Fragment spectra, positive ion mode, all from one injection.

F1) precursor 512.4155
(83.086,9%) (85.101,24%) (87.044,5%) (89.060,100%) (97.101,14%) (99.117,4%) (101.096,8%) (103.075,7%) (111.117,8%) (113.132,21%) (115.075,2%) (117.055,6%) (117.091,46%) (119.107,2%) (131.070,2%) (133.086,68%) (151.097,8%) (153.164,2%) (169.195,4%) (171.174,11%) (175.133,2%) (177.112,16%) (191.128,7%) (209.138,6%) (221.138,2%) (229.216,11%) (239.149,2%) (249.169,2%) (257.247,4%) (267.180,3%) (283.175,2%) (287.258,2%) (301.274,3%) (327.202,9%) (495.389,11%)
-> Mass differences fit NH3 to 495.389. Tentatively Dodecylheptaglycol, CCCCCCCCCCCCOCCOCCOCCOCCOCCOCCOCCO or a related isomer (C26H54O8, [M+NH4]+). Class: Organooxygen compounds. Confidence 0.68. Retention time: 10.8 min.
Possible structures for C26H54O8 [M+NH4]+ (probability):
Dodecylheptaglycol, CCCCCCCCCCCCOCCOCCOCCOCCOCCOCCOCCO 68%
not listed 32%

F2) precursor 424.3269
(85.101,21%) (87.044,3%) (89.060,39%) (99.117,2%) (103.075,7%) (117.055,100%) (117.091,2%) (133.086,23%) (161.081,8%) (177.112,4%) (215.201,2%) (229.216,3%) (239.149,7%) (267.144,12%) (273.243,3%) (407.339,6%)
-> Likely CCCCCCCCCCOCCOCCOCCOCCOCC(=O)OC or a close isomer (C21H42O7, [M+NH4]+). Class: Carboxylic acids and derivatives. Confidence 0.73. Retention time: 10.8 min.
Possible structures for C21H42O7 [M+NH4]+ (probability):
CCCCCCCCCCOCCOCCOCCOCCOCC(=O)OC 73%
not listed 27%

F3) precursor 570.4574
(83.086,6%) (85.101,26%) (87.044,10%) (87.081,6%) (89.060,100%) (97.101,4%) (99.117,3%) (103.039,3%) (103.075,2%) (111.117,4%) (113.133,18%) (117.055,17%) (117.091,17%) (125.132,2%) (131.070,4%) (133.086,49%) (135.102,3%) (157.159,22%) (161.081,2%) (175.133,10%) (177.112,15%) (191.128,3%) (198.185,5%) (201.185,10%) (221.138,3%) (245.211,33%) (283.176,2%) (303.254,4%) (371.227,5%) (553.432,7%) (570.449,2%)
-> Ion C29H64NO9+, likely [M+NH4]+ of C29H60O9; structure open. Class: Organooxygen compounds. Confidence 0.95. Retention time: 10.8 min.
Possible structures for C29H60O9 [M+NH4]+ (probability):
CCCCCCCCCCCCCOCCOCCOCCOCCOCCOCCOCCOCCO 24%
CCCCCCCCCCCCOCCOCCOCCOCCOCCOCCOCCOCCOC 4%
CC(C)CCCCCCCCCCOCCOCCOCCOCCOCCOCCOCCOCCO 3%
not listed 69%

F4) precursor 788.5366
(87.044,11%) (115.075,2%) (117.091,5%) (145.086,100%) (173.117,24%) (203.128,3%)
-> By mass alone: 173.117 C9H17O3+, 145.086 C7H13O3+, 87.044 C4H7O2+. Retention time: 10.8 min.

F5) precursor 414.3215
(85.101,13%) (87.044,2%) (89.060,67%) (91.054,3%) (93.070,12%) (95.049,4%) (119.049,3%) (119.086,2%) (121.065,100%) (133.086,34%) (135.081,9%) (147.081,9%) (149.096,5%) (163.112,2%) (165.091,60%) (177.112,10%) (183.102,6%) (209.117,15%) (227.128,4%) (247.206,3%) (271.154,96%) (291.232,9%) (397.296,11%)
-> Mass differences fit NH3 to 397.296. Ion C23H44NO5+, likely [M+NH4]+ of C23H40O5; structure open. Confidence 1.00. Retention time: 10.8 min.
Possible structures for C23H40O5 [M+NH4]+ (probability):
CCCCCCC(C)(C)c1ccc(OCCOCCOCCOCCO)cc1 30%
not listed 70%

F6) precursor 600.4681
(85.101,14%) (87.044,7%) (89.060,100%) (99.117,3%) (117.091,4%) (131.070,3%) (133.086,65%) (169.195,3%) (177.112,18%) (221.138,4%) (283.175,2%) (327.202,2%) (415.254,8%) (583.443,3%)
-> Likely Polidocanol, CCCCCCCCCCCCOCCOCCOCCOCCOCCOCCOCCOCCOCCO or a close isomer (C30H62O10, [M+NH4]+). Class: Organooxygen compounds. Confidence 0.86. Retention time: 10.8 min.
Possible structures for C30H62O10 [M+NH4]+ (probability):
Polidocanol, CCCCCCCCCCCCOCCOCCOCCOCCOCCOCCOCCOCCOCCO 86%
not listed 14%

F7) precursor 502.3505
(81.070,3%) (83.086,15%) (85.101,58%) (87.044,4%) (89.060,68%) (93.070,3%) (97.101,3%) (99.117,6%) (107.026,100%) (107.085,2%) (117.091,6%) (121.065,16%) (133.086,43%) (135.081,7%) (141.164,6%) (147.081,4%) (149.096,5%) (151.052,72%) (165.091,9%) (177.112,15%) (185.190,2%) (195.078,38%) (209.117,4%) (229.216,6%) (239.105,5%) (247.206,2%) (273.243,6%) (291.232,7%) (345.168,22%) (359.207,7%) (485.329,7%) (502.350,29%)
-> Tentatively CCCCCCCCCCOCCOCCOCCOCCOCCOCCOCCCl or a related isomer (C24H49ClO7, [M+NH4]+). Class: Organooxygen compounds. Confidence 0.53. Retention time: 10.8 min.
Possible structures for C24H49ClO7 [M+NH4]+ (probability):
CCCCCCCCCCOCCOCCOCCOCCOCCOCCOCCCl 53%
not listed 47%

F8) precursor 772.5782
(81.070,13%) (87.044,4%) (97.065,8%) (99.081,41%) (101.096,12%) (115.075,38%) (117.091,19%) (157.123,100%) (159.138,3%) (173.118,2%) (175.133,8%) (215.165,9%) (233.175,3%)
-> Best ion formula, uncertain: C39H82NO13+. Confidence 0.53. Retention time: 10.8 min.
Possible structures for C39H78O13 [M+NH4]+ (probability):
C=CCOCC(C)OCC(C)OCC(C)OCC(C)OCC(C)OCC(C)OCC(C)OCC(C)OCC(C)OCC(C)OCC(C)OCC(C)O (in silico) 9%
C=CCOC(C)COC(C)COC(C)COC(C)COC(C)COC(C)COC(C)COC(C)COC(C)COC(C)COC(C)COC(C)CO (in silico) 4%
not listed 87%

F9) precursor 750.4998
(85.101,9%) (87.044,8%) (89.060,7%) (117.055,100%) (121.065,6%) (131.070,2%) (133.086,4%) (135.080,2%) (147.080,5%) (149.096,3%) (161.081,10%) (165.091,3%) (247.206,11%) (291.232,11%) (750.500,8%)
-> [M+NH4]+ of C38H68O13, probably CCCCCCCCCc1ccc(OCCOCCOCCOCCOCCOCCOCCOCCOCCOCCOCC(=O)OC)cc1. Class: Phenol ethers. Confidence 0.70. Retention time: 10.8 min.
Possible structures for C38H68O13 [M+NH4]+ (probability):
CCCCCCCCCc1ccc(OCCOCCOCCOCCOCCOCCOCCOCCOCCOCCOCC(=O)OC)cc1 70%
CCCCCCCCCc1ccc(OCCOCCOCCOCCOCCOCCOCCOCCOCCOCCOCCC(=O)O)cc1 5%
not listed 25%

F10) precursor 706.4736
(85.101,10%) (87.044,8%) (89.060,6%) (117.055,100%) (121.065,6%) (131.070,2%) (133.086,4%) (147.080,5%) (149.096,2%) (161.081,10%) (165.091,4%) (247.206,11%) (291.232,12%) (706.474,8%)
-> Tentatively CCCCCCCCCc1ccc(OCCOCCOCCOCCOCCOCCOCCOCCOCCOCC(=O)OC)cc1 (C36H64O12, [M+NH4]+). Class: Phenol ethers. Confidence 0.63. Retention time: 10.9 min.
Possible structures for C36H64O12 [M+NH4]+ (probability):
CCCCCCCCCc1ccc(OCCOCCOCCOCCOCCOCCOCCOCCOCCOCC(=O)OC)cc1 63%
CCCCCCCCCc1ccc(OCCOCCOCCOCCOCCOCCOCCOCCOCCOCCC(=O)O)cc1 6%
not listed 31%

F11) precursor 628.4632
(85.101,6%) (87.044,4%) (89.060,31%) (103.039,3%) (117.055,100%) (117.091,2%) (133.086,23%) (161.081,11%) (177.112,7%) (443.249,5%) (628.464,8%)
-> Tentatively CCCCCCCCCCCCOCCOCCOCCOCCOCCOCCOCCOCCOCC(=O)OC or a related isomer (C31H62O11, [M+NH4]+). Class: Carboxylic acids and derivatives. Confidence 0.66. Retention time: 10.9 min.
Possible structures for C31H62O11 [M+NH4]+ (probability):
CCCCCCCCCCCCOCCOCCOCCOCCOCCOCCOCCOCCOCC(=O)OC 66%
not listed 34%

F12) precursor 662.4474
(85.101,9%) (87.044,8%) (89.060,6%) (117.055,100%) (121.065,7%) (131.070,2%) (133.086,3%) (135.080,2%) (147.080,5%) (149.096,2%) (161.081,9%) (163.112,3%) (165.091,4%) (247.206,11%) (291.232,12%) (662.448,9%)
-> Tentatively CCCCCCCCCc1ccc(OCCOCCOCCOCCOCCOCCOCCOCCOCC(=O)OC)cc1 or a related isomer (C34H60O11, [M+NH4]+). Confidence 0.53. Retention time: 10.9 min.
Possible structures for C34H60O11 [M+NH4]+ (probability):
CCCCCCCCCc1ccc(OCCOCCOCCOCCOCCOCCOCCOCCOCC(=O)OC)cc1 40%
CCCCCCCCCc1ccc(OCCOCCOCCOCCOCCOCCOCCOCCOCCC(=O)O)cc1 5%
CCC(C)(C)CC(C)(C)c1ccc(OCCOCCOCCOCCOCCOCCOCCOCCOCC(=O)OC)cc1 (in silico) 3%
not listed 52%

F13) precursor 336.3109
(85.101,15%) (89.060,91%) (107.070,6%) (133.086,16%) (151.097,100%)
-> Likely Triethylene Glycol Monododecyl Ether, CCCCCCCCCCCCOCCOCCOCCO or a close isomer (C18H38O4, [M+NH4]+). Class: Organooxygen compounds. Confidence 0.72. Retention time: 10.9 min.
Possible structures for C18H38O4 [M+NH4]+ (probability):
Triethylene Glycol Monododecyl Ether, CCCCCCCCCCCCOCCOCCOCCO 72%
2-[2-[2-(10-methylundecoxy)ethoxy]ethoxy]ethanol, CC(C)CCCCCCCCCOCCOCCOCCO 6%
2-[2-[2-(3-methylundecoxy)ethoxy]ethoxy]ethanol, CCCCCCCCC(C)CCOCCOCCOCCO 5%
2-[2-[2-(9-methylundecoxy)ethoxy]ethoxy]ethanol, CCC(C)CCCCCCCCOCCOCCOCCO 4%
2-[2-[2-(5-methylundecoxy)ethoxy]ethoxy]ethanol, CCCCCCC(C)CCCCOCCOCCOCCO 3%
not listed 10%

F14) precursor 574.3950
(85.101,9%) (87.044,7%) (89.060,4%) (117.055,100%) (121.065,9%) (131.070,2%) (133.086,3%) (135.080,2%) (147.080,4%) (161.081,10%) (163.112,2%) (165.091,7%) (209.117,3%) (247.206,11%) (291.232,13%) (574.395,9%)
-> Tentatively CCCCCCCCCc1ccc(OCCOCCOCCOCCOCCOCCOCC(=O)OC)cc1 or a related isomer (C30H52O9, [M+NH4]+). Class: Phenol ethers. Confidence 0.53. Retention time: 10.9 min.
Possible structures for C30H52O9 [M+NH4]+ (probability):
CCCCCCCCCc1ccc(OCCOCCOCCOCCOCCOCCOCC(=O)OC)cc1 41%
CCCCCCCCCc1ccc(OCCOCCOCCOCCOCCOCCOCCC(=O)O)cc1 19%
not listed 40%

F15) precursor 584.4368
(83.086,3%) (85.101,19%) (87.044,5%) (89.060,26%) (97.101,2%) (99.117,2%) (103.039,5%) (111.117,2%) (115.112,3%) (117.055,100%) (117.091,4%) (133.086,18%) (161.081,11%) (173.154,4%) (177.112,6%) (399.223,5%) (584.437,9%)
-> Tentatively CCCCCCCCCCCCOCCOCCOCCOCCOCCOCCOCCOCC(=O)OC or a related isomer (C29H58O10, [M+NH4]+). Class: Carboxylic acids and derivatives. Confidence 0.61. Retention time: 10.9 min.
Possible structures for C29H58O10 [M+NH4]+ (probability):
CCCCCCCCCCCCOCCOCCOCCOCCOCCOCCOCCOCC(=O)OC 61%
not listed 39%

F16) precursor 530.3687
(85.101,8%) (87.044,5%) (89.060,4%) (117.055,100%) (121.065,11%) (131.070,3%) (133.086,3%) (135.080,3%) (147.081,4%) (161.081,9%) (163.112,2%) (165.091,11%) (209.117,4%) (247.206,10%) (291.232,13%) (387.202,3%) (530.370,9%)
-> Tentatively CCCCCCCCCc1ccc(OCCOCCOCCOCCOCCOCC(=O)OC)cc1 or a related isomer (C28H48O8, [M+NH4]+). Confidence 0.52. Retention time: 10.9 min.
Possible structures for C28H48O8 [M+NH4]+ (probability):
CCCCCCCCCc1ccc(OCCOCCOCCOCCOCCOCC(=O)OC)cc1 27%
CCCCCCC(C)(C)c1ccc(OCCOCCOCCOCCOCCOCC(=O)OC)cc1 (in silico) 9%
not listed 64%

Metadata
Source given for the study: environmental samples
Instrument: Q Exactive
Run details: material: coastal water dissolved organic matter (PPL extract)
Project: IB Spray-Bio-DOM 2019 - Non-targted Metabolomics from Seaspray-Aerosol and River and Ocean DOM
